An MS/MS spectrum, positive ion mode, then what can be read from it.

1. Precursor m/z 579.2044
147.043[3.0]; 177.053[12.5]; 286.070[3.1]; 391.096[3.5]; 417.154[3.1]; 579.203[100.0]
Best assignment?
Ranked ion formulas (unconfirmed): C23H35N2O15+ (100% of fragment height). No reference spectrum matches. Retention 205 s.

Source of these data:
Source given for the study: food metagenome
Instrument: maXis
Sample: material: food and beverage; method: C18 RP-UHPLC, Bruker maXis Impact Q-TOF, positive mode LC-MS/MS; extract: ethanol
Project: Global Foodomics dataset 3500
